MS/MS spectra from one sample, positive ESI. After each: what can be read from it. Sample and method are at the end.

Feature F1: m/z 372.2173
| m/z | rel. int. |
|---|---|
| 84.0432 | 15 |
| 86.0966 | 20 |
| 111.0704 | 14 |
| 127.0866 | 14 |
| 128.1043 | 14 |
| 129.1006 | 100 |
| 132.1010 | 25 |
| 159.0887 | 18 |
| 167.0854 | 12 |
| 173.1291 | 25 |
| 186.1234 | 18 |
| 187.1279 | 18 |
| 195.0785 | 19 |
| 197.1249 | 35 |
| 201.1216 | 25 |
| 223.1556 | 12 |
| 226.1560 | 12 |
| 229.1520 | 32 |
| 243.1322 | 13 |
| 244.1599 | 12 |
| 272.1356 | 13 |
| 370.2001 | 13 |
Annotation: Small ions: 127.0866 C6H11N2O+, 86.0966 C5H12N+. No confident formula. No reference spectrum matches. Retention time: 3.0 min.

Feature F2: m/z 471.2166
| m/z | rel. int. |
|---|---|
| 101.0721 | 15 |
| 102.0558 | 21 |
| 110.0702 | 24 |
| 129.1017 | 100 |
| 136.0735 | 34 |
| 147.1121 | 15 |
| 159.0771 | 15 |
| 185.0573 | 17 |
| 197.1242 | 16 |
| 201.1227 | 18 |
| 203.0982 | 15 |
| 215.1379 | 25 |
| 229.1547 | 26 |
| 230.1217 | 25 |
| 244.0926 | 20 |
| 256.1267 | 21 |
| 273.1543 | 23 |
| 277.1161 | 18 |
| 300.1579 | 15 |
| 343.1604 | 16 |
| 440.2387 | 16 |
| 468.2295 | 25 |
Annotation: Losses from the precursor: C12H20O10 to 147.1121. Small ions: 147.1121 C6H15N2O2+, 129.1017 C6H13N2O+. No confident formula. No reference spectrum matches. Retention time: 3.0 min.

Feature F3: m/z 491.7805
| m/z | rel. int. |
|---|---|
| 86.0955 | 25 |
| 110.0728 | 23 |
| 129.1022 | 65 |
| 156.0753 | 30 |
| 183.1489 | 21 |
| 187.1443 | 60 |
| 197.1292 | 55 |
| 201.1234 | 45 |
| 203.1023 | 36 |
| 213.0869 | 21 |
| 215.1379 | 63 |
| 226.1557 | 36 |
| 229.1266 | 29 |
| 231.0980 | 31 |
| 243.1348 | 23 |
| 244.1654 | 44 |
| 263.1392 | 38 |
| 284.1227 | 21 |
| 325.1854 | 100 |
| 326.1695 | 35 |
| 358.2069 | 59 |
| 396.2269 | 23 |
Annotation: Small ions: 129.1022 C6H13N2O+. No confident formula. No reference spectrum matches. Retention time: 3.0 min.

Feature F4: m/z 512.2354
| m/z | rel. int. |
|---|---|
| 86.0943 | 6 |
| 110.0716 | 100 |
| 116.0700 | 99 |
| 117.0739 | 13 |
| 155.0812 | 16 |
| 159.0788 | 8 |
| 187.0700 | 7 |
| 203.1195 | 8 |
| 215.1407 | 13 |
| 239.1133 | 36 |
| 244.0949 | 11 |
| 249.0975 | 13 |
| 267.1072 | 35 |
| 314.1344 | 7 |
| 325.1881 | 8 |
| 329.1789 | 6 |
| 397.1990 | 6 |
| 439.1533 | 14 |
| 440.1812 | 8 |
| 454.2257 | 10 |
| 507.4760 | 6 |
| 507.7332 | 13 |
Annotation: Small ions: 155.0812 C7H11N2O2+, 116.0700 C5H10NO2+. No confident formula. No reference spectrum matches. Retention time: 2.7 min.

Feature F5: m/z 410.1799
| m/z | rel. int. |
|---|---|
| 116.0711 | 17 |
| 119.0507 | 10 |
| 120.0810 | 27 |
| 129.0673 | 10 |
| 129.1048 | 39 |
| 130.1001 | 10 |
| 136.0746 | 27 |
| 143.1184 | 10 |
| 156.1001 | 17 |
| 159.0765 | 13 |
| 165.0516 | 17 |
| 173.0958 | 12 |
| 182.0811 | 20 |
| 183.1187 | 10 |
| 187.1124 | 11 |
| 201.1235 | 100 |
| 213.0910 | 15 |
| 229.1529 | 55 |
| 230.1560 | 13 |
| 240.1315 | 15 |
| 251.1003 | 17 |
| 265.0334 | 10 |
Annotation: Small ions: 159.0765 C6H11N2O3+, 120.0810 C8H10N+. No confident formula. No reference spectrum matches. Retention time: 3.0 min.

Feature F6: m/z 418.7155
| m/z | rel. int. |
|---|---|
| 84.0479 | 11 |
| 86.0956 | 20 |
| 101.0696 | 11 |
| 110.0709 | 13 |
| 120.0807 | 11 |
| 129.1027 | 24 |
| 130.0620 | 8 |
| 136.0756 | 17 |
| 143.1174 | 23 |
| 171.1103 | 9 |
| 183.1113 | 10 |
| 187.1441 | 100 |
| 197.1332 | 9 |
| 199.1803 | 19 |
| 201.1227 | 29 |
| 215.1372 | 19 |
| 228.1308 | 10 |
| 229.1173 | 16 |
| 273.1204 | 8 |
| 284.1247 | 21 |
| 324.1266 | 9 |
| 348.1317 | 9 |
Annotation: Small ions: 143.1174 C7H15N2O+, 136.0756 C8H10NO+, 120.0807 C8H10N+, 110.0709 C5H8N3+, 86.0956 C5H12N+. No confident formula. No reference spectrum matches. Retention time: 3.1 min.

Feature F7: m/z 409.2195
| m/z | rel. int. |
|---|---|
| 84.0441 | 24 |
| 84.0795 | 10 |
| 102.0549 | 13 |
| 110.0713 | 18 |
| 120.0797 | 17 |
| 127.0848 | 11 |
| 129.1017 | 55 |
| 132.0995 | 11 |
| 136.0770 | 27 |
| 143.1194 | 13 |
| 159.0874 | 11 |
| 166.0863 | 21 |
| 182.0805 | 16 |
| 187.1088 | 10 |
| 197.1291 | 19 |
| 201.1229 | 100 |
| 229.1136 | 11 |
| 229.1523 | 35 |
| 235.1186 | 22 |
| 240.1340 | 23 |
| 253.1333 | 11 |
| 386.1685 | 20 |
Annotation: Small ions: 166.0863 C9H12NO2+, 129.1017 C6H13N2O+, 110.0713 C5H8N3+, 102.0549 C4H8NO2+, 84.0441 C4H6NO+. No confident formula. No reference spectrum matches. Retention time: 3.0 min.

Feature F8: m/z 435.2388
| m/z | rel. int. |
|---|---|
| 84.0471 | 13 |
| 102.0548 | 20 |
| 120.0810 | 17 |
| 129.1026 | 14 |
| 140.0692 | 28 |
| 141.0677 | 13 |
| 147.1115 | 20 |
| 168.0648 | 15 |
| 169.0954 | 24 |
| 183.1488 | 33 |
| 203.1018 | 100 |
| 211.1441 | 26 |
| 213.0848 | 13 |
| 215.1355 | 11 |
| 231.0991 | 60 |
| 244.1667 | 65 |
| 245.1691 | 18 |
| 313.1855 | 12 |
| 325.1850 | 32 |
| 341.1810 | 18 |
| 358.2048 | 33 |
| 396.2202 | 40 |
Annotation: Small ions: 129.1026 C6H13N2O+, 120.0810 C8H10N+, 102.0548 C4H8NO2+. No confident formula. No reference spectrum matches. Retention time: 2.8 min.

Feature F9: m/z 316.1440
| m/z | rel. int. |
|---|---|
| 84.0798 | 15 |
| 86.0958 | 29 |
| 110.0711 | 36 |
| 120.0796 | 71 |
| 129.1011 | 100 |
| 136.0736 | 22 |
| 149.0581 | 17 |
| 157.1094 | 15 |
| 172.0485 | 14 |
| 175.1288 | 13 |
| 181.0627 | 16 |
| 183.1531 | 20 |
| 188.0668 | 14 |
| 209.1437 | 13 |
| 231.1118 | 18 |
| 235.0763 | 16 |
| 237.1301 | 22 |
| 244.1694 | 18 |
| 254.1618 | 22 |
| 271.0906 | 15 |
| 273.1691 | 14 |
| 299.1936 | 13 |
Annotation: Small ions: 110.0711 C5H8N3+, 86.0958 C5H12N+. No confident formula. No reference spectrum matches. Retention time: 2.9 min.

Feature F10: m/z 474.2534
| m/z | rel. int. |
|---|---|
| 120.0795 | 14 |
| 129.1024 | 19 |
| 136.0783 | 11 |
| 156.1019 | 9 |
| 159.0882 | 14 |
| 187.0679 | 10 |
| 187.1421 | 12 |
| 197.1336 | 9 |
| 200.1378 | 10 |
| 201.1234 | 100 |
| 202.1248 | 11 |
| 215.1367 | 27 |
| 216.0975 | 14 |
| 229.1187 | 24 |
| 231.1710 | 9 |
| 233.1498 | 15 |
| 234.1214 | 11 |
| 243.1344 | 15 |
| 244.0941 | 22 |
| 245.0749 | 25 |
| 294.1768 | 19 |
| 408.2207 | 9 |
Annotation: Best ion formula, uncertain: C20H36N5O8+. This scan alone may not settle the call. Retention time: 3.0 min.
Peak assignments: 129.1024 C6H13N2O+ | 156.1019 C8H14NO2+ | 159.0882 C5H11N4O2+ | 201.1234 C9H17N2O3+ | 216.0975 C8H14N3O4+ | 229.1187 C10H17N2O4+ | 233.1498 C10H21N2O4+ | 243.1344 C11H19N2O4+ | 245.0749 C7H11N5O5+• | 294.1768 C10H24N5O5+

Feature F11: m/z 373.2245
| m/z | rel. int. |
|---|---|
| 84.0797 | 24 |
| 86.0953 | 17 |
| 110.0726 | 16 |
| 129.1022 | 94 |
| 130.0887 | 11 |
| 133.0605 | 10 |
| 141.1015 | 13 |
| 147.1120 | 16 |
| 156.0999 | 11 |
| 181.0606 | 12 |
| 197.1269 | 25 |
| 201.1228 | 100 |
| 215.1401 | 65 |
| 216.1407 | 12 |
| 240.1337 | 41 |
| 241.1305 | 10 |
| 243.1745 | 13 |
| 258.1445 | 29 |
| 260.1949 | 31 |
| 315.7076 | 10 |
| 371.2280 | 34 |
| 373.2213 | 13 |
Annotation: Small ions: 147.1120 C6H15N2O2+, 129.1022 C6H13N2O+. No confident formula. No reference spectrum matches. Retention time: 0.6 min.

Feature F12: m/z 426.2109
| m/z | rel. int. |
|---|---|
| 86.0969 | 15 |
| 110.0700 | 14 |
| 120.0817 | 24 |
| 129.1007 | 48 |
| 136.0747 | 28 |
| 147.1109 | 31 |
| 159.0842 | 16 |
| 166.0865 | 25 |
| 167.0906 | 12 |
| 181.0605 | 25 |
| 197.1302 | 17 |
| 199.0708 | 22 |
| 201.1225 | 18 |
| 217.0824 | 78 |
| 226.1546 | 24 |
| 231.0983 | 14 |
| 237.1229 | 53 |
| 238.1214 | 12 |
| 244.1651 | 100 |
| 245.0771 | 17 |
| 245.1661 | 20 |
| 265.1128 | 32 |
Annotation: Best ion formula, uncertain: C22H28N5O4+. This scan alone may not settle the call. Retention time: 2.9 min.
Peak assignments: 86.0969 C5H12N+ | 136.0747 C8H10NO+ | 166.0865 C9H12NO2+ | 181.0605 C8H9N2O3+ | 199.0708 C8H11N2O4+ | 201.1225 C9H17N2O3+ | 226.1546 C11H20N3O2+ | 237.1229 C12H17N2O3+ | 238.1214 C16H16NO+ | 244.1651 C11H22N3O3+

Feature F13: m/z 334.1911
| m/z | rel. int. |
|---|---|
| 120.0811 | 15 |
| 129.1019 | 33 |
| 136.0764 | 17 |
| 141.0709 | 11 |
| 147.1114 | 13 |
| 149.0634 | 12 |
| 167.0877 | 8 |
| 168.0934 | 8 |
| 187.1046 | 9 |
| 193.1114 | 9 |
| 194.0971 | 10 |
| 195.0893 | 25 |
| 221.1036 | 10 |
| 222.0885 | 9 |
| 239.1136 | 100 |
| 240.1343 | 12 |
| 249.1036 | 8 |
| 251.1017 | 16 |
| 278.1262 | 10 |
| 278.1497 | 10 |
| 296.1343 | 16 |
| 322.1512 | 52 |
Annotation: Small ions: 129.1019 C6H13N2O+, 120.0811 C8H10N+. No confident formula. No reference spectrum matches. Retention time: 3.0 min.

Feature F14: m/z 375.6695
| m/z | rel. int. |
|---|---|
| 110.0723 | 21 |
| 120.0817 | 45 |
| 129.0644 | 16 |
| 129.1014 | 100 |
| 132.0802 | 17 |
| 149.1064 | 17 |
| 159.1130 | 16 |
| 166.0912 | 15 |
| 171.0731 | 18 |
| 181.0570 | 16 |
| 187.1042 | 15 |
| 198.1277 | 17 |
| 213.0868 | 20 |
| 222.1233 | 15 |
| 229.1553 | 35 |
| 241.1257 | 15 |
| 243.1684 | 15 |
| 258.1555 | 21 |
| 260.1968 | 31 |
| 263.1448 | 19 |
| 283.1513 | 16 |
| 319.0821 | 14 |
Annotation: Small ions: 159.1130 C7H15N2O2+, 132.0802 C9H10N+. No confident formula. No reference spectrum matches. Retention time: 3.0 min.

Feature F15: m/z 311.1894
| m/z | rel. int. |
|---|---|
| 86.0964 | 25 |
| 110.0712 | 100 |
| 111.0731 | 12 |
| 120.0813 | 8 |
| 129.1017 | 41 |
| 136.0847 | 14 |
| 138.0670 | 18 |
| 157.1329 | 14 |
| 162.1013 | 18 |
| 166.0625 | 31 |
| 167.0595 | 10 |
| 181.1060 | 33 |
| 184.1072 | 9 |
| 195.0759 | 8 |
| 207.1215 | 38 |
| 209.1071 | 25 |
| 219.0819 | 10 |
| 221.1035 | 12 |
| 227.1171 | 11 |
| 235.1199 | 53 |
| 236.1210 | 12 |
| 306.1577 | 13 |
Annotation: Small ions: 157.1329 C8H17N2O+, 129.1017 C6H13N2O+, 110.0712 C5H8N3+, 86.0964 C5H12N+. No confident formula. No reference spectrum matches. Retention time: 3.1 min.

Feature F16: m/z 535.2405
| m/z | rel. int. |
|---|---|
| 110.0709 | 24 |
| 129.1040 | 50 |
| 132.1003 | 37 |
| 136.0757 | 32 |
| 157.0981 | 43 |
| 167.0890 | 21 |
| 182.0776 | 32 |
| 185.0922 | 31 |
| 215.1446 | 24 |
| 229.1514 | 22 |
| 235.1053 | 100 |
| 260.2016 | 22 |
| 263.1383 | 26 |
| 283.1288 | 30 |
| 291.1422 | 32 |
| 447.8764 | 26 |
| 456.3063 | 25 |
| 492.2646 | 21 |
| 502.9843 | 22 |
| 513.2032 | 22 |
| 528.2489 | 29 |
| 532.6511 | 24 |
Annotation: Small ions: 136.0757 C8H10NO+, 110.0709 C5H8N3+. No confident formula. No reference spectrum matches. Retention time: 3.1 min.

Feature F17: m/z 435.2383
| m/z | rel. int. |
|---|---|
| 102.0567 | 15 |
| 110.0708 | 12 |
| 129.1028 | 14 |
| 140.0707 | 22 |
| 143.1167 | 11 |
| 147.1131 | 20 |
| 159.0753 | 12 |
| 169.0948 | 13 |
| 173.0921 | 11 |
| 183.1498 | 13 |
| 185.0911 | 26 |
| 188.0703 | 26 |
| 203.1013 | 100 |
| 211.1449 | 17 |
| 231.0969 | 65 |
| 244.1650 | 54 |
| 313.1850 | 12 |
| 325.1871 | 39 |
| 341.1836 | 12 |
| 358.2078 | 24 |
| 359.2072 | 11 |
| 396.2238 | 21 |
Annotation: Reads as magnesium adduct ion (MgC15H38N3O8Na+). Retention time: 0.6 min.

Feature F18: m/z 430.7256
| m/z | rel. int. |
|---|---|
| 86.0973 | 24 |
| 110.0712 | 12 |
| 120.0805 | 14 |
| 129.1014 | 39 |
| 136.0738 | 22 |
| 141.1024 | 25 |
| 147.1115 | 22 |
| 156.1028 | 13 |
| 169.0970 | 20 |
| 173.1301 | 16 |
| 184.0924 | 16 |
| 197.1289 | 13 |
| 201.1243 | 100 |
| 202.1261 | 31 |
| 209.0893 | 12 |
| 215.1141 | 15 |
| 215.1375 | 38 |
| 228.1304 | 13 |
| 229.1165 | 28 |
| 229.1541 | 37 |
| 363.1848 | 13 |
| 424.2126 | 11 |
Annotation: Small ions: 169.0970 C8H13N2O2+, 141.1024 C7H13N2O+, 120.0805 C8H10N+, 110.0712 C5H8N3+. No confident formula. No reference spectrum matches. Retention time: 3.0 min.

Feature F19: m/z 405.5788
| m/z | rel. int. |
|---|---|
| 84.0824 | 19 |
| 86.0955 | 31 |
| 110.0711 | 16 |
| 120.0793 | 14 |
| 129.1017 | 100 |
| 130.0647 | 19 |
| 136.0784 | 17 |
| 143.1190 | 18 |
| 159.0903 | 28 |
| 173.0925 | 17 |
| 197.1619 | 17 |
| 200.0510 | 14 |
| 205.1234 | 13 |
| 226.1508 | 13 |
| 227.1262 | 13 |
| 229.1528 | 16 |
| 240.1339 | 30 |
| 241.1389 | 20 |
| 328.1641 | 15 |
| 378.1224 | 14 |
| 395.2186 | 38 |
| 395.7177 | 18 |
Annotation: Small ions: 130.0647 C9H8N+, 129.1017 C6H13N2O+, 110.0711 C5H8N3+. No confident formula. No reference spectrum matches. Retention time: 2.9 min.

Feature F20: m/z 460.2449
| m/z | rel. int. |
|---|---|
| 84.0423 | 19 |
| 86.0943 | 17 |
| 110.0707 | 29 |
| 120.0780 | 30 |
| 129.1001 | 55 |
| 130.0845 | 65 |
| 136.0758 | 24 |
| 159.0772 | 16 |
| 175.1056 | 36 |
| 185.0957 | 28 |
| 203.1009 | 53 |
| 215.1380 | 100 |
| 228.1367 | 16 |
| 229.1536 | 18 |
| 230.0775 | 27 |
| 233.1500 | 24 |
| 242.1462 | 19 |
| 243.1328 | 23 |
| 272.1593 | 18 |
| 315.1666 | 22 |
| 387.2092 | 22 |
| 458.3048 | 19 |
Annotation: Small ions: 136.0758 C8H10NO+, 110.0707 C5H8N3+. No confident formula. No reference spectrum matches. Retention time: 3.0 min.

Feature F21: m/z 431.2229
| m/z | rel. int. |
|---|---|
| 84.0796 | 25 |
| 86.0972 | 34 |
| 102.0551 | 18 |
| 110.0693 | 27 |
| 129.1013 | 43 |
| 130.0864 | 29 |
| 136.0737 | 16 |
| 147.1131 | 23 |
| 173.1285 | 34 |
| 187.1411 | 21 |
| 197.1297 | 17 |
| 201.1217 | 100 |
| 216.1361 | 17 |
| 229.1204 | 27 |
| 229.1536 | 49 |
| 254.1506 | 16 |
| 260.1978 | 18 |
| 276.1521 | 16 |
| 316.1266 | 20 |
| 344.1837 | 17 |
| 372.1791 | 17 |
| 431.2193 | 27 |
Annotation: Small ions: 173.1285 C8H17N2O2+, 147.1131 C6H15N2O2+, 130.0864 C6H12NO2+, 102.0551 C4H8NO2+. No confident formula. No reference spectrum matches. Retention time: 3.1 min.

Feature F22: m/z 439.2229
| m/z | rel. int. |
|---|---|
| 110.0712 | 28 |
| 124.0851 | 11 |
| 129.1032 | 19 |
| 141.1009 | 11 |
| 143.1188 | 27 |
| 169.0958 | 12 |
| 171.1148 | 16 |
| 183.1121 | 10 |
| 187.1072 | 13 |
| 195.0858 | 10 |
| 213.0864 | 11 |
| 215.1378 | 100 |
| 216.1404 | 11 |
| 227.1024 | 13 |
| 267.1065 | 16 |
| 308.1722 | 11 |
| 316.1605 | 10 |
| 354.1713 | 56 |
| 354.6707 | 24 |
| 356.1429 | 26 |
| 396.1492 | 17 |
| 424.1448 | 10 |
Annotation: Small ions: 110.0712 C5H8N3+. No confident formula. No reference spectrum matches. Retention time: 0.6 min.

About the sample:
Organism or sample type: Homo sapiens
Acquired on: maXis
Sample: extract: ethyl acetate and methanol; material: sputum; method: Bruker maXis Impact II, C18 reversed-phase LC-MS/MS; clinical group: cystic fibrosis
Title: Longitudinal CF Sputum Samples
